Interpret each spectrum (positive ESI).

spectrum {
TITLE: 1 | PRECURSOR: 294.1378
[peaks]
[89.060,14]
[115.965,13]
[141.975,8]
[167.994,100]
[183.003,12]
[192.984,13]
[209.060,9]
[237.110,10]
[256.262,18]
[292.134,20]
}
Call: By mass alone: 89.060 C4H9O2+. It comes off at 3162 s.

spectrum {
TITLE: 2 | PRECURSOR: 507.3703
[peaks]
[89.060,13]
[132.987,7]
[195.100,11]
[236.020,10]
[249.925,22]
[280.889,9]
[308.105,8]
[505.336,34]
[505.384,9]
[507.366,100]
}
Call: By mass alone: 89.060 C4H9O2+. It comes off at 3165 s.

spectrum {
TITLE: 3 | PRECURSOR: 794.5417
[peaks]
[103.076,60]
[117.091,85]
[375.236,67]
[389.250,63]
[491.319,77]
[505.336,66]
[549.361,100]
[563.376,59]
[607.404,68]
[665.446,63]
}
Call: By mass alone: 117.091 C6H13O2+, 103.076 C5H11O2+. It comes off at 3167 s.

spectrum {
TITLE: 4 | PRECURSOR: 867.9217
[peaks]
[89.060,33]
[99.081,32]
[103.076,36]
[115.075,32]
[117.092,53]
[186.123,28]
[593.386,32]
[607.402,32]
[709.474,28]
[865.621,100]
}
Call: By mass alone: 117.092 C6H13O2+, 115.075 C6H11O2+, 103.076 C5H11O2+, 99.081 C6H11O+, 89.060 C4H9O2+. It comes off at 3169 s.

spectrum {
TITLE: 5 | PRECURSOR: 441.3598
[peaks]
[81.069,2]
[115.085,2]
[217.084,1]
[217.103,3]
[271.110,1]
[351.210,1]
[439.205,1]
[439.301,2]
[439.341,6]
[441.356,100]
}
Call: By mass alone: 81.069 C6H9+. It comes off at 3170 s.

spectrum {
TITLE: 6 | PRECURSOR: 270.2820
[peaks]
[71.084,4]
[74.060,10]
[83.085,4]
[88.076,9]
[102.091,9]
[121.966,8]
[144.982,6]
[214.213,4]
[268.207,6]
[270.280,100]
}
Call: Composition C17H36NO+; not identified further. It comes off at 3176 s.

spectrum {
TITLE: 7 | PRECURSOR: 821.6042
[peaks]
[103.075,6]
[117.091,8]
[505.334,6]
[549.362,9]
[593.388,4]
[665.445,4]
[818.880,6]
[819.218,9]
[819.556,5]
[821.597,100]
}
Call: By mass alone: 117.091 C6H13O2+, 103.075 C5H11O2+. It comes off at 3178 s.

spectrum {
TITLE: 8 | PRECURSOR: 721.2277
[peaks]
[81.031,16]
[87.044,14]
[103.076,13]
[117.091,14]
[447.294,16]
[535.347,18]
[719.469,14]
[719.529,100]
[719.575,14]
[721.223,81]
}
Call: By mass alone: 117.091 C6H13O2+, 103.076 C5H11O2+, 87.044 C4H7O2+. It comes off at 3179 s.

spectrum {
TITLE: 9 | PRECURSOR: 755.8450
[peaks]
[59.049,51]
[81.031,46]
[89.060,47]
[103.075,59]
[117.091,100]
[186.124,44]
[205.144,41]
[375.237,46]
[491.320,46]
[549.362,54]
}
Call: By mass alone: 117.091 C6H13O2+, 103.075 C5H11O2+, 89.060 C4H9O2+, 59.049 C3H7O+. It comes off at 3180 s.

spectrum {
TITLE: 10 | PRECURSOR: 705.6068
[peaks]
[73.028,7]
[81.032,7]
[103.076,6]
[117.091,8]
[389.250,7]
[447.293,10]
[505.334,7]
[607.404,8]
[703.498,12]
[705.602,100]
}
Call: By mass alone: 117.091 C6H13O2+, 103.076 C5H11O2+, 73.028 C3H5O2+. It comes off at 3181 s.

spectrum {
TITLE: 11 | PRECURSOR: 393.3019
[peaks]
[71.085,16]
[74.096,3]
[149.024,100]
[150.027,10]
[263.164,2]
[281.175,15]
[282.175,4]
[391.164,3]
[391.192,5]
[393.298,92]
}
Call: Ion formula probably C22H42NaO4+. This scan alone may not settle the call. It comes off at 3186 s.

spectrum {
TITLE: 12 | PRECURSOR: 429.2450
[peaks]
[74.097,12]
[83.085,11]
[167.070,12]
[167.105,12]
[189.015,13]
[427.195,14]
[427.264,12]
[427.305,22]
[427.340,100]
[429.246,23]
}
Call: By mass alone: 74.097 C4H12N+. It comes off at 3187 s.

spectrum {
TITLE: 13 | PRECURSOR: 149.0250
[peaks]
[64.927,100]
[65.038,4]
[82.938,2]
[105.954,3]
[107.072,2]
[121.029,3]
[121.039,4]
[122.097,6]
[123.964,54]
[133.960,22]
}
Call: Composition C8H5O3+; not identified further. Some main peaks are unassigned, so the spectrum may be mixed. It comes off at 3192 s.

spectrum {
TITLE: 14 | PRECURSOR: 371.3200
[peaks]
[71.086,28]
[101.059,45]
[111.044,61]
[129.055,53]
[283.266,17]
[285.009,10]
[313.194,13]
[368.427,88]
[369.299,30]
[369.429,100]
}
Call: Composition C22H43O4+; not identified further. It comes off at 3192 s.

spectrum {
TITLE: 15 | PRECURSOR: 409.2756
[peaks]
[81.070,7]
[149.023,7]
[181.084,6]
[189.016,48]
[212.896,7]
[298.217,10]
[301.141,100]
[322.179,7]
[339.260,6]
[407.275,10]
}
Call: Ion formula probably C22H42KO4+. Another ion of the same compound would help confirm this. Some main peaks are unassigned, so the spectrum may be mixed. It comes off at 3197 s.

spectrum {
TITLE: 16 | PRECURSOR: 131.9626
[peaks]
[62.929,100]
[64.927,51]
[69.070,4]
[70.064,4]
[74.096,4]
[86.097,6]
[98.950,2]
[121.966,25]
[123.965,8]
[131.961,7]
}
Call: Likely inorganic or metal-containing ion. Estimated probability 0.80. It comes off at 3201 s.

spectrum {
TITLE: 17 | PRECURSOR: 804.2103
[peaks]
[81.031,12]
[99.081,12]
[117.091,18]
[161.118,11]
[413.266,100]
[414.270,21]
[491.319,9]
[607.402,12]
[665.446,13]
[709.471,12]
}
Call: By mass alone: 161.118 C8H17O3+, 117.091 C6H13O2+, 99.081 C6H11O+. It comes off at 3201 s.

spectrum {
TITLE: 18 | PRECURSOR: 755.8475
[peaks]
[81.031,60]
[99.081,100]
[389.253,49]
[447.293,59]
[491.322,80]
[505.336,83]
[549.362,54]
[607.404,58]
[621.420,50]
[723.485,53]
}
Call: By mass alone: 99.081 C6H11O+. It comes off at 3204 s.

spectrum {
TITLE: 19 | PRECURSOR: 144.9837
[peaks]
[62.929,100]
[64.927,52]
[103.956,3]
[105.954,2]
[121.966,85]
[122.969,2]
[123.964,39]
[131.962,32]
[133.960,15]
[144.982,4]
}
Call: Likely inorganic or metal-containing ion. Estimated probability 0.80. It comes off at 3205 s.

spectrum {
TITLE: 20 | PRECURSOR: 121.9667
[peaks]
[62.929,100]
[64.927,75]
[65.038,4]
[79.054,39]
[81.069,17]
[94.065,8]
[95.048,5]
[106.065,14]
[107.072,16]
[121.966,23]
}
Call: No confident match or formula. It comes off at 3206 s.

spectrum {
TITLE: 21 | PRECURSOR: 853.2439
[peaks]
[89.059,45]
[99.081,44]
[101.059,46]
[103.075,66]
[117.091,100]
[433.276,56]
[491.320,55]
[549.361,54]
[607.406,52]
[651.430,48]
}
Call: By mass alone: 117.091 C6H13O2+, 103.075 C5H11O2+, 99.081 C6H11O+, 89.059 C4H9O2+. It comes off at 3207 s.

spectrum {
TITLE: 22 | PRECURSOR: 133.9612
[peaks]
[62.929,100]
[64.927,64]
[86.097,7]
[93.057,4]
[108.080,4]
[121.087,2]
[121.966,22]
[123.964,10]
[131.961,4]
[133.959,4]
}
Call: Likely inorganic or metal-containing ion. Estimated probability 0.80. It comes off at 3209 s.

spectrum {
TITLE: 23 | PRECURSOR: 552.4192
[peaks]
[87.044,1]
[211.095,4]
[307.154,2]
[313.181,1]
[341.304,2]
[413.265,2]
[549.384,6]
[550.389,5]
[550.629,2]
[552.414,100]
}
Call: By mass alone: 87.044 C4H7O2+. It comes off at 3215 s.

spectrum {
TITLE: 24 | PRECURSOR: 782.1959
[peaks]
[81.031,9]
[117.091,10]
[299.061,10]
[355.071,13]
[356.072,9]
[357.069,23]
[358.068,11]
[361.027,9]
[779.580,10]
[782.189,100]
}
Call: By mass alone: 117.091 C6H13O2+. It comes off at 3216 s.

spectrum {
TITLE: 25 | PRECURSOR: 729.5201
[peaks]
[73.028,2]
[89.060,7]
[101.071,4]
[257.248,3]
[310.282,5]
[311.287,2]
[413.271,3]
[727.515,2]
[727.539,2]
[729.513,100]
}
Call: By mass alone: 101.071 C4H9N2O+, 89.060 C4H9O2+, 73.028 C3H5O2+. It comes off at 3221 s.

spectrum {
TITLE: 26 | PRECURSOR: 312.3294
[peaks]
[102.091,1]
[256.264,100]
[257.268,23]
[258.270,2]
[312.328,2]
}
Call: [M+H]+ of C20H41NO; a weak lead is N-ethyloctadecanamide, CCCCCCCCCCCCCCCCCC(=O)NCC or something close to it. Estimated probability 0.52. It comes off at 3222 s.
Peak assignments: 312.328 C20H42NO+ (precursor); 256.264 C16H34NO+

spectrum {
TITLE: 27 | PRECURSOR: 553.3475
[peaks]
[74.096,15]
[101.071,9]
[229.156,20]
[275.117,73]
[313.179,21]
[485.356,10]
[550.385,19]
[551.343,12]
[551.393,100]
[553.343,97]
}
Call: By mass alone: 101.071 C4H9N2O+, 74.096 C4H12N+. It comes off at 3225 s.

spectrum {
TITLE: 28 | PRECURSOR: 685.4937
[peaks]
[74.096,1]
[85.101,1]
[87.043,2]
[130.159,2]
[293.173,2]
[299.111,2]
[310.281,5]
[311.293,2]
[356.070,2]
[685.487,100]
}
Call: By mass alone: 130.159 C8H20N+, 85.101 C6H13+. It comes off at 3227 s.

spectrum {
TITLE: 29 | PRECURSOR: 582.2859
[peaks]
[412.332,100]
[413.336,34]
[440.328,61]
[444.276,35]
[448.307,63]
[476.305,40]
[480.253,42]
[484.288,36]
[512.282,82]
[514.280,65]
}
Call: Unknown. It comes off at 3229 s.

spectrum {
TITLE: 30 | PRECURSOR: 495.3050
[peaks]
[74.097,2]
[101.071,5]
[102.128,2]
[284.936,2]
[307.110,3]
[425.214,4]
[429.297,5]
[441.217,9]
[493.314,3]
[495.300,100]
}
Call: By mass alone: 102.128 C6H16N+, 101.071 C4H9N2O+, 74.097 C4H12N+. It comes off at 3237 s.

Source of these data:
Mass spectrometer: maXis
Preparation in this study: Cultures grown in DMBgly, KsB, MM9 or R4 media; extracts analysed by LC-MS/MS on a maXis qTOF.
Medium: MM9
Run type: medium control
Study: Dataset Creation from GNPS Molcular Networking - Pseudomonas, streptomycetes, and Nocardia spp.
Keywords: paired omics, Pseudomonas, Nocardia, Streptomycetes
